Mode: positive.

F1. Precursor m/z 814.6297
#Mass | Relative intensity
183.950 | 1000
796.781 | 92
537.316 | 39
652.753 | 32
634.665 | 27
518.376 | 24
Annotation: Best ion formula, uncertain: C46H89NO8P+. Some main peaks are unassigned, so the spectrum may be mixed. Elutes at 1362 s.

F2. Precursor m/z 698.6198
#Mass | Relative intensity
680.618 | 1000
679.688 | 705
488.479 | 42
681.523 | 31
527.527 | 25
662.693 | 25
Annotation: Reads as inorganic or metal-containing ion. Elutes at 1362 s.

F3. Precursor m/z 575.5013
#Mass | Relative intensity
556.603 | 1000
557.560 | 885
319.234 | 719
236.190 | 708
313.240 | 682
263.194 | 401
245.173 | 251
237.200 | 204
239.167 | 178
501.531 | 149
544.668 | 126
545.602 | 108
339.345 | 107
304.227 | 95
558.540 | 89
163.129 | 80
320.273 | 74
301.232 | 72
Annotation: Ion formula C37H67O4+; adduct and structure open. A better scan would help confirm this. Some main peaks are unassigned, so the spectrum may be mixed. Elutes at 1364 s.

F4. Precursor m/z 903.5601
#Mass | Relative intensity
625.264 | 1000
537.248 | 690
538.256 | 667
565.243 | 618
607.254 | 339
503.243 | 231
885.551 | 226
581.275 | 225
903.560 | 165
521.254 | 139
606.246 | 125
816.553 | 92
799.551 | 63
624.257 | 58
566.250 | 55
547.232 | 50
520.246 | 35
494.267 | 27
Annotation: [M+H]+ of C55H74N4O7; a weak lead is C=Cc1c(C)c2cc3nc(c4c5nc(cc6[nH]c(cc1[nH]2)c(C)c6CC)C(C)=C5C(=O)OC4(O)C(=O)OC)C(CCC(=O)OCC=C(C)CCCC(C)CCCC(C)CCCC(C)C)C3C or something close to it. Likely class: Tetrapyrroles and derivatives. Elutes at 1365 s.
Possible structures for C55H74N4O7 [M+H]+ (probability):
  63% C=Cc1c(C)c2cc3nc(c4c5nc(cc6[nH]c(cc1[nH]2)c(C)c6CC)C(C)=C5C(=O)OC4(O)C(=O)OC)C(CCC(=O)OCC=C(C)CCCC(C)CCCC(C)CCCC(C)C)C3C
  37% something else
Assigned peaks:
  903.560 precursor
  885.551 C55H73N4O6+
  625.264 C35H37N4O7+
  607.254 C35H35N4O6+
  606.246 C37H36NO7+
  581.275 C34H37N4O5+
  566.250 C35H36NO6+
  565.243 C33H33N4O5+
  547.232 C33H31N4O4+
  538.256 C34H36NO5+
  537.248 C32H33N4O4+

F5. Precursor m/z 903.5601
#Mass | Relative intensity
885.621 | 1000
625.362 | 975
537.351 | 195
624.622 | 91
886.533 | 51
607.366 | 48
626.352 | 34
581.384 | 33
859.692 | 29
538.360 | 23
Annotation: Best ion formula, uncertain: C55H75N4O7+. A better scan would help confirm this. Elutes at 1365 s.
Assigned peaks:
  886.533 C55H72N3O7+
  625.362 C39H49N2O5+
  607.366 C43H47N2O+

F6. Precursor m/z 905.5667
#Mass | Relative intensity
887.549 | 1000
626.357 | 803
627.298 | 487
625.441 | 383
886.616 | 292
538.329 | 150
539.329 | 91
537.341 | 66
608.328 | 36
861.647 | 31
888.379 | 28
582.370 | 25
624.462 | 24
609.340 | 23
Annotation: Best ion formula, uncertain: C55H75N4O7+. The selected precursor is its M+2 isotope peak. Elutes at 1366 s.

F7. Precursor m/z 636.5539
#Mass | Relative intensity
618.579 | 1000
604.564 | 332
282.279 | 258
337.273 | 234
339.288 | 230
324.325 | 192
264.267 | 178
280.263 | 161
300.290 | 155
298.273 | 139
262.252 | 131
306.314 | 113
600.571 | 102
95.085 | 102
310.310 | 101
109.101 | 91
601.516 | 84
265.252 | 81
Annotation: Ion formula C39H74NO5+; adduct and structure open. Likely class: Glycerolipids. Elutes at 1367 s.
Assigned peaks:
  601.516 C39H69O4+
  339.288 C21H39O3+
  337.273 C21H37O3+
  324.325 C21H42NO+
  310.310 C20H40NO+
  306.314 C21H40N+
  300.290 C18H38NO2+
  298.273 C18H36NO2+
  282.279 C18H36NO+
  280.263 C18H34NO+
  265.252 C18H33O+
  264.267 C18H34N+
  262.252 C18H32N+
  109.101 C8H13+
  95.085 C7H11+

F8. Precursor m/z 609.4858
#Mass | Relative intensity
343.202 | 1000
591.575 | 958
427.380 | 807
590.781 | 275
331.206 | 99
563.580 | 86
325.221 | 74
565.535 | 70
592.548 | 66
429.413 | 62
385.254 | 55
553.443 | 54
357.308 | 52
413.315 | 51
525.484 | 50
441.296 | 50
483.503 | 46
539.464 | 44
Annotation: Ion formula C40H65O4+; adduct and structure open. A better scan would help confirm this. Some main peaks are unassigned, so the spectrum may be mixed. Elutes at 1368 s.

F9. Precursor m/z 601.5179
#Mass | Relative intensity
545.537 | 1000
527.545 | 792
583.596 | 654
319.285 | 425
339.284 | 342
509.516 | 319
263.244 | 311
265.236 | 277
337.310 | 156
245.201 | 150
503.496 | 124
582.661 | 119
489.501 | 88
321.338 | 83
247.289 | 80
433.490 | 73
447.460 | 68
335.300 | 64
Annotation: Best ion formula, uncertain: C39H69O4+. A better scan would help confirm this. Some main peaks are unassigned, so the spectrum may be mixed. Elutes at 1370 s.

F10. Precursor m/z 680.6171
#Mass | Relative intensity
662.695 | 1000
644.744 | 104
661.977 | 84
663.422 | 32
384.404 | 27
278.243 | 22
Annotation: Reads as inorganic or metal-containing ion. Elutes at 1370 s.

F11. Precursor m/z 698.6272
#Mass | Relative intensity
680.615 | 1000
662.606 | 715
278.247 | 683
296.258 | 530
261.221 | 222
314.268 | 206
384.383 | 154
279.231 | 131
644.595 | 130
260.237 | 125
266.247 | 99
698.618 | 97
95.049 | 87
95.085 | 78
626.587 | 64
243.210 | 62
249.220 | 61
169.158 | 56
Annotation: Ion C42H84NO6+, likely [M+H]+ of C42H83NO6; structure open. Elutes at 1371 s.
Assigned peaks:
  680.615 C42H82NO5+
  662.606 C42H80NO4+
  644.595 C42H78NO3+
  626.587 C42H76NO2+
  384.383 C24H50NO2+
  314.268 C18H36NO3+
  296.258 C18H34NO2+
  279.231 C18H31O2+
  278.247 C18H32NO+
  266.247 C17H32NO+
  261.221 C18H29O+
  260.237 C18H30N+
  249.220 C17H29O+
  243.210 C18H27+
  169.158 C11H21O+
  95.085 C7H11+
  95.049 C6H7O+

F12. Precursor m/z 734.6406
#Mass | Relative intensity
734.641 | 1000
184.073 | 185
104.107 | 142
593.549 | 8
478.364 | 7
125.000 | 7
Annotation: A weak lead: PC O-34:0, C42H88NO6P, [M+H]+. Elutes at 1371 s.
Assigned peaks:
  734.641 precursor
  184.073 C5H15NO4P+
  104.107 C5H14NO+

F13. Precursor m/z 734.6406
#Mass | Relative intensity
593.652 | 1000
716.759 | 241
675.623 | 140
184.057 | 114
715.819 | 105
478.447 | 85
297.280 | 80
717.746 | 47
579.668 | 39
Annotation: Best ion formula, uncertain: C42H89NO6P+. A better scan would help confirm this. Elutes at 1371 s.

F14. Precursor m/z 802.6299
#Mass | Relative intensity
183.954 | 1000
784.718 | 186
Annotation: Best ion formula, uncertain: C45H89NO8P+. A better scan would help confirm this. Some main peaks are unassigned, so the spectrum may be mixed. Elutes at 1373 s.

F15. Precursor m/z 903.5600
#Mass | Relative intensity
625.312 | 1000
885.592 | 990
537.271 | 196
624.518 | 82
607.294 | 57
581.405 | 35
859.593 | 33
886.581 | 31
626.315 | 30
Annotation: [M+H]+ of C55H74N4O7; a weak lead is C=Cc1c(C)c2cc3nc(c4c5nc(cc6[nH]c(cc1[nH]2)c(C)c6CC)C(C)=C5C(=O)OC4(O)C(=O)OC)C(CCC(=O)OCC=C(C)CCCC(C)CCCC(C)CCCC(C)C)C3C or something close to it. A better scan would help confirm this. Elutes at 1375 s.
Possible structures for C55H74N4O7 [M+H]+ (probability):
  57% C=Cc1c(C)c2cc3nc(c4c5nc(cc6[nH]c(cc1[nH]2)c(C)c6CC)C(C)=C5C(=O)OC4(O)C(=O)OC)C(CCC(=O)OCC=C(C)CCCC(C)CCCC(C)CCCC(C)C)C3C
  43% something else
Assigned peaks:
  625.312 C39H45O7+

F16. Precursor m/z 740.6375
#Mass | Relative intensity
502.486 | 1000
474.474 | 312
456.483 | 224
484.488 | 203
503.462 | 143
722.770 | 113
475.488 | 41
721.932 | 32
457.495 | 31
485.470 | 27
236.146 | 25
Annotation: Ion formula C44H86NO7+; adduct and structure open. A better scan would help confirm this. Elutes at 1375 s.

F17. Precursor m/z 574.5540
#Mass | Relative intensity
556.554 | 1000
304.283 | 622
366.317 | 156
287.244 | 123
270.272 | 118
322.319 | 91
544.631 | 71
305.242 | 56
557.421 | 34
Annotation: Best ion formula, uncertain: C38H72NO2+. A better scan would help confirm this. Some main peaks are unassigned, so the spectrum may be mixed. Elutes at 1377 s.

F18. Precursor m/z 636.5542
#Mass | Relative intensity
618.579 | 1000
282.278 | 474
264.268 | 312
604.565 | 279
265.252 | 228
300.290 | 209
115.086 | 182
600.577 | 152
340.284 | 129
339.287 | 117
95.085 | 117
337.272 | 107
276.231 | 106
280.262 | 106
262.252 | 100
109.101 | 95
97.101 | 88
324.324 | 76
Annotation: Ion formula C39H74NO5+; adduct and structure open. Likely class: Glycerolipids. Elutes at 1377 s.
Assigned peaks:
  340.284 C20H38NO3+
  339.287 C21H39O3+
  337.272 C21H37O3+
  324.324 C21H42NO+
  300.290 C18H38NO2+
  282.278 C18H36NO+
  280.262 C18H34NO+
  276.231 C18H30NO+
  265.252 C18H33O+
  264.268 C18H34N+
  262.252 C18H32N+
  109.101 C8H13+
  97.101 C7H13+
  95.085 C7H11+

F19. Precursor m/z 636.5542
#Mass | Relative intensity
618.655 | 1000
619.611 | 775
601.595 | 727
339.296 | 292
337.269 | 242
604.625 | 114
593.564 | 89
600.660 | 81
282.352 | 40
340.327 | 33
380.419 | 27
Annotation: Best ion formula, uncertain: C39H74NO5+. Some main peaks are unassigned, so the spectrum may be mixed. Elutes at 1377 s.

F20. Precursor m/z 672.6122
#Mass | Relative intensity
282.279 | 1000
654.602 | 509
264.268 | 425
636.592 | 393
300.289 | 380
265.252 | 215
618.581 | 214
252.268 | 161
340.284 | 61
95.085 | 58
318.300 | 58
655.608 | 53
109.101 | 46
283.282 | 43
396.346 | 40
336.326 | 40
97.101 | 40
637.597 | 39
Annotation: A weak lead: Cer 40:0;O5, C40H81NO6, [M+H]+. Elutes at 1378 s.
Assigned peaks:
  654.602 C40H80NO5+
  636.592 C40H78NO4+
  618.581 C40H76NO3+
  340.284 C20H38NO3+
  318.300 C18H40NO3+
  300.289 C18H38NO2+
  282.279 C18H36NO+
  265.252 C18H33O+
  264.268 C18H34N+
  252.268 C17H34N+
  109.101 C8H13+
  95.085 C7H11+

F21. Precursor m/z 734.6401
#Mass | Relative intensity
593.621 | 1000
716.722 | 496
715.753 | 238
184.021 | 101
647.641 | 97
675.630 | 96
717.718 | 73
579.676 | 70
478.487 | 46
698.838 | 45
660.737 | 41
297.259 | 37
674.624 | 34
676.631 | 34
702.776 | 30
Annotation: Best ion formula, uncertain: C42H89NO6P+. A better scan would help confirm this. Elutes at 1381 s.
Assigned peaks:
  593.621 C40H81O2+

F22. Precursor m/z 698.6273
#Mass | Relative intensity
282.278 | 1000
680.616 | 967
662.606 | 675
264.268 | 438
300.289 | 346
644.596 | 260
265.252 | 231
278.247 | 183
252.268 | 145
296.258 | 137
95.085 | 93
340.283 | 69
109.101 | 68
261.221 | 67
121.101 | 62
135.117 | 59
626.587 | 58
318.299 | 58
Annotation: Ion C42H84NO6+, likely [M+H]+ of C42H83NO6; structure open. Likely class: Sphingolipids. Elutes at 1381 s.
Assigned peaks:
  680.616 C42H82NO5+
  662.606 C42H80NO4+
  644.596 C42H78NO3+
  626.587 C42H76NO2+
  340.283 C20H38NO3+
  318.299 C18H40NO3+
  300.289 C18H38NO2+
  296.258 C18H34NO2+
  282.278 C18H36NO+
  278.247 C18H32NO+
  265.252 C18H33O+
  264.268 C18H34N+
  261.221 C18H29O+
  252.268 C17H34N+
  135.117 C10H15+
  121.101 C9H13+
  109.101 C8H13+
  95.085 C7H11+

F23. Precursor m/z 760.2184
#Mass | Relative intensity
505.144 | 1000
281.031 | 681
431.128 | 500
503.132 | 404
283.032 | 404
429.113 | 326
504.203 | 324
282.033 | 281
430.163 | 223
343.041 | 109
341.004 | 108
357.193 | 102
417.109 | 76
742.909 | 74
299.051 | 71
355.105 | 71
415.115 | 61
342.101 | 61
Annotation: Reads as siloxane background ion. A better scan would help confirm this. Elutes at 1382 s.

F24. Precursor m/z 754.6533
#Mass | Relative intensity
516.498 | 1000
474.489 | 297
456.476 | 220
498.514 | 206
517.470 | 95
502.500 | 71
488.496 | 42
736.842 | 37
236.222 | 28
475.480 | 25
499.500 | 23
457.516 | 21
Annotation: Ion C45H88NO7+, likely [M+H]+ of C45H87NO7; structure open. Likely class: Glycerolipids. A better scan would help confirm this. Elutes at 1388 s.
Assigned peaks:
  516.498 C31H66NO4+
  498.514 C36H66+•
  456.476 C29H62NO2+

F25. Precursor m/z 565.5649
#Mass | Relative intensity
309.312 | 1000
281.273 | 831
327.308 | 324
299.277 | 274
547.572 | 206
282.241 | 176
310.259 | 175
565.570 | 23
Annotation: Best ion formula, uncertain: C36H73N2O2+. A better scan would help confirm this. Elutes at 1390 s.

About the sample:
Source given for the study: soil microbial community
Instrument: LTQ Orbitrap Velos Pro
Time: 30 min after wet-up
Treatment: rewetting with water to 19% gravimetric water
Material: arid grassland soil
Method: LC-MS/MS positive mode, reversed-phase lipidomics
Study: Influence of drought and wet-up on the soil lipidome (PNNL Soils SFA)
